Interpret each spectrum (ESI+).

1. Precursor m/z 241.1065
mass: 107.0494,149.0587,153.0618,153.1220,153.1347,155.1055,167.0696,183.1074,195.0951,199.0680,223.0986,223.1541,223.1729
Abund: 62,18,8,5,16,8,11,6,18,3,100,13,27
ann: C7H7O+ loss of C5H10O4,-,-,-,-,-,-,-,-,-,C12H15O4+ loss of H2O,-,-
Which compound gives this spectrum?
Tentative composition C12H17O5+. Estimated probability 0.72. Observed at 19.3 min.

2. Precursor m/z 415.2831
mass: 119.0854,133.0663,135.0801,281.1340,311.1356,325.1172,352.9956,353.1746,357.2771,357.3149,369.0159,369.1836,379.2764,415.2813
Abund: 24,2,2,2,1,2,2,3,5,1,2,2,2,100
ann: C9H11+,C9H9O+,C9H11O+,-,-,-,-,-,C22H38NaO2+ loss of C2H2O2,-,-,-,-,C24H40NaO4+ precursor
What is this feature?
Tentative composition C24H40NaO4+. Estimated probability 0.87. Observed at 19.5 min.
Possible structures for C24H40O4 [M+Na]+ (probability): 19% Deoxycholic acid, CC(CCC(=O)O)C1CCC2C3CCC4CC(O)CCC4(C)C3CC(O)C12C; 11% ChenoDeoxyCholic acid, CC(CCC(=O)O)C1CCC2C3C(O)CC4CC(O)CCC4(C)C3CCC12C; 70% not listed

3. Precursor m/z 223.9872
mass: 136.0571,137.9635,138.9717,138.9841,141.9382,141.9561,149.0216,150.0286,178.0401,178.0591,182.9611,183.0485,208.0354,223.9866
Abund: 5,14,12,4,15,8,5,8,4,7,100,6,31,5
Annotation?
Reads as inorganic or metal-containing ion. Estimated probability 0.80. Observed at 19.4 min.

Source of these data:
MS platform: TripleTOF 5600
Material: culture medium
Method: TripleTOF 5600+ positive, Phenyl-Hexyl nanoLC
Run type: medium control
Treatment: 5.13 M NaCl
Study: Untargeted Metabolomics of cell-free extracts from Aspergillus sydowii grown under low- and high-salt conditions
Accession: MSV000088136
